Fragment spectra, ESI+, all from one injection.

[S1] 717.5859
717.592 999 C40H82N2O6P+ (precursor)
576.572 483 C38H74NO2+ (loss of C2H8NO4P)
340.293 380
576.552 301
699.564 209
184.080 193
558.549 187
558.574 75
184.071 43
Best ion formula, uncertain: C40H82N2O6P+. Class: Organic phosphoric acids and derivatives. It comes off at 7.3 min.

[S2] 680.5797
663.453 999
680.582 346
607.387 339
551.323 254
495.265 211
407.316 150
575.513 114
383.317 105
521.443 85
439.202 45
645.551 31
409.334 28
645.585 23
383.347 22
Best ion formula, uncertain: C41H78NO6+. A better scan would help confirm this. Much of the strong signal is not assigned to this ion. It comes off at 8.6 min.

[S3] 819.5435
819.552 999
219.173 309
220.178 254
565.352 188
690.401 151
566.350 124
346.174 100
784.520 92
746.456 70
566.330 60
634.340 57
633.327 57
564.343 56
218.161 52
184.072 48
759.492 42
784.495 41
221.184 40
Best ion formula, uncertain: C48H73N4O7+. The selected precursor is its M+2 isotope peak. It comes off at 5.4 min.

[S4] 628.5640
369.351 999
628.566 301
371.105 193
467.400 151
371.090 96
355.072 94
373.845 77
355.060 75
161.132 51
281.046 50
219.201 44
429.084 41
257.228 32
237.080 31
Formula candidates: C41H74NO3+ (score 0.25, explains 41%). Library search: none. It comes off at 9.2 min.

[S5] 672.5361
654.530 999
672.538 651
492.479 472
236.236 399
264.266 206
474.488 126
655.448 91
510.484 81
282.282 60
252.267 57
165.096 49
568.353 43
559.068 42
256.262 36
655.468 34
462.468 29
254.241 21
Mass differences fit H2O to 654.530, C6H12O6 to 492.479. No confident formula. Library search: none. It comes off at 5.5 min.

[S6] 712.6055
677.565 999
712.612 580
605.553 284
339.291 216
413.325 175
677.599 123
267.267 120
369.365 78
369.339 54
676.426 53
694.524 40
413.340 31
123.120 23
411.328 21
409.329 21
Ion formula C42H82NO7+; adduct and structure open. It comes off at 8.6 min.

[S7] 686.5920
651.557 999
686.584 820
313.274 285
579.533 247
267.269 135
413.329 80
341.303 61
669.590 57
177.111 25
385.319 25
Mass differences fit H2O + NH3 to 651.557. Formula candidates: C40H80NO7+ (score 0.81, explains 85%). The first would be C40H79NO7 as [M+H]+. Assuming C40H80NO7+: main product ions: 651.557 C40H75O6+, 579.533 C37H71O4+, 413.329 C24H45O5+, 341.303 C21H41O3+, 313.274 C19H37O3+, 267.269 C18H35O+. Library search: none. It comes off at 8.5 min.

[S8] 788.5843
730.535 999 C40H77NO8P+ (loss of C2H6N2)
788.579 362
184.073 155
Best ion formula, uncertain: C42H83N3O8P+. It comes off at 5.6 min.
Chance of each structure for C42H82N3O8P [M+H]+: 14% CCCCCCCCCCCCCCCC(=O)OCC(COP(=O)([O-])OCC[N+](C)(C)C)OC(=O)CCCCCCCCCCCCC1(CCCC)N=N1 | 5% CCCCCCCCCCCCCCCCCC(=O)OCC(COP(=O)([O-])OCC[N+](C)(C)C)OC(=O)CCCCCCCCCCC1(CCCC)N=N1 | 3% CCCCCCCCCCCCCCCCCC(=O)OCC(COP(=O)([O-])OCC[N+](C)(C)C)OC(=O)CCCCC1(CCCCCCCCCC)N=N1 | 78% not listed

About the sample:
Organism or sample type: Homo sapiens
Time: visit 3
Clinical group: metabolic syndrome
Material: plasma
Data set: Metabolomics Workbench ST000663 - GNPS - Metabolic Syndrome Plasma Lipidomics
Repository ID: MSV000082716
